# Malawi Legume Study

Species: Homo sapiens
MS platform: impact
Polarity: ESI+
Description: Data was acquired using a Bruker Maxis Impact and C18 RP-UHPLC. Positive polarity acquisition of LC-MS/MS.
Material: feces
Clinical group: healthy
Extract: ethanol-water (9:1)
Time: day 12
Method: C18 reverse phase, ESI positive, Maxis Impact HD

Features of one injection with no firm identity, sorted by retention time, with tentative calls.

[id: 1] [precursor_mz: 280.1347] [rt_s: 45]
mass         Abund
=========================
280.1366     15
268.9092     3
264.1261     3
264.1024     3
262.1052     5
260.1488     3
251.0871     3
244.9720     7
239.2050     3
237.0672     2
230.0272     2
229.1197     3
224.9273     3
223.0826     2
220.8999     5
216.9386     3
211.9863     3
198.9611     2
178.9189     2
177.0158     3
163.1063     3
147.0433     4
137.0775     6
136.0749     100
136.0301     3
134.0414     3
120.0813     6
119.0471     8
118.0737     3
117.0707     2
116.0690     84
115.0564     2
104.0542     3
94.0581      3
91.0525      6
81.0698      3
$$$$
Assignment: Ranked ion formulas (unconfirmed): C18H18NO2+ (48% of fragment height). The first would be C18H17NO2 as [M+H]+. Under C18H18NO2+: fragments: 147.0433 C9H7O2+, 136.0749 C8H10NO+, 120.0813 C8H10N+, 116.0690 C5H10NO2+. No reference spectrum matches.

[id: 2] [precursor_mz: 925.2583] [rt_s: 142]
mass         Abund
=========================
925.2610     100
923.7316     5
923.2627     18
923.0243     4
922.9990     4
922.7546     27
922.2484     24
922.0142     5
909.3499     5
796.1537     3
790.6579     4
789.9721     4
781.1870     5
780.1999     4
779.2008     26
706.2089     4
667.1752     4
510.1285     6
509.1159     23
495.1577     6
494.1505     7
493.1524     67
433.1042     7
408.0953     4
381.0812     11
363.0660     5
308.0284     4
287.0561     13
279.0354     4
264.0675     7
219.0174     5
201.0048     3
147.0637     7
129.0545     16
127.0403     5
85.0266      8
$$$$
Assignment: Ion C39H50NaO24+, likely [M+Na]+ of C39H50O24; structure open.
Assigned peaks: 925.2610 precursor; 509.1159 C19H25O16+; 381.0812 C17H17O10+; 287.0561 C15H11O6+; 279.0354 C9H11O10+; 147.0637 C6H11O4+; 129.0545 C6H9O3+; 85.0266 C2H6NaO2+
Chance of each structure for C39H50O24 [M+Na]+: CC1OC(Oc2c(-c3ccc(O)cc3)oc3cc(OC4OC(C)C(O)C(O)C4OC4OC(CO)C(O)C(O)C4OC4OC(CO)C(O)C(O)C4O)cc(O)c3c2=O)C(O)C(O)C1O: 0.07; CC1OC(OCC2OC(Oc3c(-c4ccc(O)cc4)oc4cc(O)c(O)cc4c3=O)C(OC3OC(C)C(O)C(OC4OC(CO)C(O)C(O)C4O)C3O)C(O)C2O)C(O)C(O)C1O: 0.04; CC1OC(Oc2cc(O)c3c(=O)c(OC4OC(C)C(OC5OC(CO)C(O)C(O)C5O)C(O)C4O)c(-c4ccc(O)cc4)oc3c2)C(O)C(O)C1OC1OC(CO)C(O)C(O)C1O: 0.04; other: 0.85

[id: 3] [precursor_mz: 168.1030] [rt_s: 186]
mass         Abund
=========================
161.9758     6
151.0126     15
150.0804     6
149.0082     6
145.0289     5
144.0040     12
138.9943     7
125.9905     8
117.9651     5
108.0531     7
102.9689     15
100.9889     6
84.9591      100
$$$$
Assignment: Ion formula probably C9H14NO2+. This scan alone may not settle the call. Much of the strong signal is not assigned to this ion.

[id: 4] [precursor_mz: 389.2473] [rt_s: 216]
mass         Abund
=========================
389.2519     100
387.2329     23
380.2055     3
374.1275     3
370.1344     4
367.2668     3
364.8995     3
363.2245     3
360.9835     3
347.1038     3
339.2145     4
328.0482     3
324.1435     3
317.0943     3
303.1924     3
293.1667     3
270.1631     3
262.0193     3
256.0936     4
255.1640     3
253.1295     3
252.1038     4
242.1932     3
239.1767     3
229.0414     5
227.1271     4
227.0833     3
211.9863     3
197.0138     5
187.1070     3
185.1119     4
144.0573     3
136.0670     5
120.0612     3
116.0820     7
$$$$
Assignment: Ranked ion formulas (unconfirmed): C19H37N2O4S+ (59% of fragment height). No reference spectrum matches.

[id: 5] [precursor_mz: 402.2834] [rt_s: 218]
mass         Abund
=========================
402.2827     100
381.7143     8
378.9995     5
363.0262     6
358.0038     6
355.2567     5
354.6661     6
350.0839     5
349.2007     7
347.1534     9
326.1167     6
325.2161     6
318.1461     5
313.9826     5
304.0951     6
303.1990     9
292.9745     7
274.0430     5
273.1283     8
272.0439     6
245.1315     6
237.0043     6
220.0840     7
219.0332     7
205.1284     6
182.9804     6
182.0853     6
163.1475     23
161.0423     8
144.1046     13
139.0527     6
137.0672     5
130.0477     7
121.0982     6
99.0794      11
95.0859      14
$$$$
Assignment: Fragments with one fitting formula: 163.1475 C12H19+, 95.0859 C7H11+. No confident formula. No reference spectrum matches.

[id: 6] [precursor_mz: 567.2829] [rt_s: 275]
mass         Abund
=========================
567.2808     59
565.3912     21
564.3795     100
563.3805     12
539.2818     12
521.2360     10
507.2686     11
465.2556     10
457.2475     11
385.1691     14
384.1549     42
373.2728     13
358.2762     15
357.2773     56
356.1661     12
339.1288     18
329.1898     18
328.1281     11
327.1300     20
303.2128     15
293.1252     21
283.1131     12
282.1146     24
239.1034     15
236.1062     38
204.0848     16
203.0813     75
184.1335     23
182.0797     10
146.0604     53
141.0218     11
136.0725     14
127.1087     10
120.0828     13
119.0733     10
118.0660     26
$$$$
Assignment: Precursor loses CO to 539.2818, C2H6O to 521.2360. Fragments with one fitting formula: 118.0660 C8H8N+. No confident formula. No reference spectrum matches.

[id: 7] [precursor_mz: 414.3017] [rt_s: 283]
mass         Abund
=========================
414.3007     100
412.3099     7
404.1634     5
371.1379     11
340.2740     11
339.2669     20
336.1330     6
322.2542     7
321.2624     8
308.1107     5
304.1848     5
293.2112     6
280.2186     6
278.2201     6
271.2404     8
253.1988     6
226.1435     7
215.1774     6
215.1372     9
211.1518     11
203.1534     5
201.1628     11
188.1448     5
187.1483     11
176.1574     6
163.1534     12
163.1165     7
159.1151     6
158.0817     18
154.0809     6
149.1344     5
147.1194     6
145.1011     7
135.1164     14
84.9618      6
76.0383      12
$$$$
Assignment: Ion formula probably C26H40NO3+. Possibly formed in the source.

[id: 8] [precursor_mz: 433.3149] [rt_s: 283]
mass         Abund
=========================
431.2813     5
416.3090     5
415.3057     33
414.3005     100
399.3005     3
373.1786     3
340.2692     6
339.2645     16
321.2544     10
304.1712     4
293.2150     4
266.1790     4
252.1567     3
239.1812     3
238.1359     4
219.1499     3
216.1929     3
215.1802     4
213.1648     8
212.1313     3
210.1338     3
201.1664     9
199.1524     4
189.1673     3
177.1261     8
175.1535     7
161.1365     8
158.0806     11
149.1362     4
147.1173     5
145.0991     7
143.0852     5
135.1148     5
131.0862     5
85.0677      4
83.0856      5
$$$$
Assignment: Ion formula probably C26H42NO4+. The selected precursor is its M+1 isotope peak.

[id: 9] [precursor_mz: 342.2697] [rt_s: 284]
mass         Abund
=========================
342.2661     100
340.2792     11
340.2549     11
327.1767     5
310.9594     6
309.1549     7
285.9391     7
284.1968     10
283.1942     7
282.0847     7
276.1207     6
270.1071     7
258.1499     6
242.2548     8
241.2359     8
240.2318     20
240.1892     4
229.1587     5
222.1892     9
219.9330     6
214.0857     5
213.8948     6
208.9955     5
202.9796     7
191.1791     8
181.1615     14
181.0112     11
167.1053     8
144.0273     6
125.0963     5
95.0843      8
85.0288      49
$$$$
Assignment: Precursor loses C3H9N to 283.1942. Fragments with one fitting formula: 85.0288 C4H5O2+. No confident formula. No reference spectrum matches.

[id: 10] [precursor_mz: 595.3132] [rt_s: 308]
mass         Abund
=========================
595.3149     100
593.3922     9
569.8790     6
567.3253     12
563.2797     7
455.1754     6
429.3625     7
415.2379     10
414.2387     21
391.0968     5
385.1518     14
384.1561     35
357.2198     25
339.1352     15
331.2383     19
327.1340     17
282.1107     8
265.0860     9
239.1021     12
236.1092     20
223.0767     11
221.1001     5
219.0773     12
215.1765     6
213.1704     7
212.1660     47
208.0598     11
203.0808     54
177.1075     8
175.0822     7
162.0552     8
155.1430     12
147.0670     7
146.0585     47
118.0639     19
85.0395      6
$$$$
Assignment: Fragments with one fitting formula: 85.0395 C3H5N2O+. No confident formula. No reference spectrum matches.

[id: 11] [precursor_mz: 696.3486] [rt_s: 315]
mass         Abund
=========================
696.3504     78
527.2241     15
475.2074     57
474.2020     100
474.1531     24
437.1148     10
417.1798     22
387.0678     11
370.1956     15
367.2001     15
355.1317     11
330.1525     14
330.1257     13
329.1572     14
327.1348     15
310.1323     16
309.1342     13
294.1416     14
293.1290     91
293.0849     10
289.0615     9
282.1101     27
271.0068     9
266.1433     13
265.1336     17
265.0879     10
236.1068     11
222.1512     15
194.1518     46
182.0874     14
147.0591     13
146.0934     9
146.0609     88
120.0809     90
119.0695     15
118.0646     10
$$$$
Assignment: Fragments with one fitting formula: 120.0809 C8H10N+, 119.0695 C5H11O3+, 118.0646 C8H8N+. Often a marker: 120.0809 (phenylalanine immonium); isomers are possible. No confident formula. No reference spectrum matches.

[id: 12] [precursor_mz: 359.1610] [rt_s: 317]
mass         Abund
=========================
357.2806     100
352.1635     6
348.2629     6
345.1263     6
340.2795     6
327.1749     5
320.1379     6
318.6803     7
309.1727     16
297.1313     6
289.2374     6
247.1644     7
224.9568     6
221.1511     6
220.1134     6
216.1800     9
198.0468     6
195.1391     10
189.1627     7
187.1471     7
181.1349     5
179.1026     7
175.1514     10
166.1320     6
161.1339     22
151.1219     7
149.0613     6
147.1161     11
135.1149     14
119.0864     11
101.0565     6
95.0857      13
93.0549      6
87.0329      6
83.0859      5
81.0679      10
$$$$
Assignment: Fragments with one fitting formula: 147.1161 C11H15+, 95.0857 C7H11+, 83.0859 C6H11+. No confident formula. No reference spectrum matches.

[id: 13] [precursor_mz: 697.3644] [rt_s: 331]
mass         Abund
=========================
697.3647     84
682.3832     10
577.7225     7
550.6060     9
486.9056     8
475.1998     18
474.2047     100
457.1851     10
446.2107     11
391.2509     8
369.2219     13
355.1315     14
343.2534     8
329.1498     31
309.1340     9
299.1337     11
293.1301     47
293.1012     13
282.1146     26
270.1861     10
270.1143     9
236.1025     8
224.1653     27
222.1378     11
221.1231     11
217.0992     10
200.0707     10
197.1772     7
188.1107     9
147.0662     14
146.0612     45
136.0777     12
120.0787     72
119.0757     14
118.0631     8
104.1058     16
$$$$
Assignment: Fragments with one fitting formula: 104.1058 C5H14NO+. Often a marker: 104.1058 (choline); isomers are possible. No confident formula. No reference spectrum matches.

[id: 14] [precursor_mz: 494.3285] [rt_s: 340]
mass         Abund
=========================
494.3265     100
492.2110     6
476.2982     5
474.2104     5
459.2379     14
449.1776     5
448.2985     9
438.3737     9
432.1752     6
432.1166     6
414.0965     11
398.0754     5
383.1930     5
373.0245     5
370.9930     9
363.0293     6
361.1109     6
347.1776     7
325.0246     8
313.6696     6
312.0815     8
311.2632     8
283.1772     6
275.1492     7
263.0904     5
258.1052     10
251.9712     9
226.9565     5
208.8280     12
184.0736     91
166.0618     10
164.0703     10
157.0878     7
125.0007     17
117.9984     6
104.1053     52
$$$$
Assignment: Tentatively the lipid LPC 16:1 (C24H48NO7P, [M+H]+).
Assigned peaks: 494.3265 precursor; 166.0618 C5H13NO3P+; 164.0703 C9H10NO2+; 125.0007 C2H6O4P+; 104.1053 C5H14NO+

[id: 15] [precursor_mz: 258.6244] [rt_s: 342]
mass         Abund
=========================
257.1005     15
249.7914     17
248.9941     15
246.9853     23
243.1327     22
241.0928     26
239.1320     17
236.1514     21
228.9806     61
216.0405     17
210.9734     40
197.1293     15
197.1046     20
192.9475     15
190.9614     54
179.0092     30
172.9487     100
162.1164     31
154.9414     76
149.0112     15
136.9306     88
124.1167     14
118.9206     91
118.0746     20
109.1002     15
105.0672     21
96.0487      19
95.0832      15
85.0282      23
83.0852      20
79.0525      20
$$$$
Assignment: No confident formula. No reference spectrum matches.

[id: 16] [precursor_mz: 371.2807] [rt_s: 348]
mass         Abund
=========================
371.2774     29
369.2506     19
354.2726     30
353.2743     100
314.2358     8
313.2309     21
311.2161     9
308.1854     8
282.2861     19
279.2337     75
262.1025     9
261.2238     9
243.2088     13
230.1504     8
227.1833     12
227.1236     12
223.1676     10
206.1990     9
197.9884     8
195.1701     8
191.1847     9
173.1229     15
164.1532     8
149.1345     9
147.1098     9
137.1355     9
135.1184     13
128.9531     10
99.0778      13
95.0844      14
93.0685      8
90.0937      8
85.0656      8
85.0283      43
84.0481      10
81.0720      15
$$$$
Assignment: Ion formula probably C21H39O5+. This ion alone may not settle the call.

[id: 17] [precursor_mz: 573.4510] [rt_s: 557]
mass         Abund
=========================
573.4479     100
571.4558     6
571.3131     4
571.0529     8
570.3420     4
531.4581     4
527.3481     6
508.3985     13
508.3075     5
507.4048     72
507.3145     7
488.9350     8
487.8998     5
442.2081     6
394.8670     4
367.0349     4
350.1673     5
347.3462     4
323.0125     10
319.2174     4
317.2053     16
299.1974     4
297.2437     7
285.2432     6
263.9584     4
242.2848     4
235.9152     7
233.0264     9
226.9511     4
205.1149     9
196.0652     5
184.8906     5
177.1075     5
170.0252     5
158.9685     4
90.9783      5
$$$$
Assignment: Ion formula probably C36H61O5+.
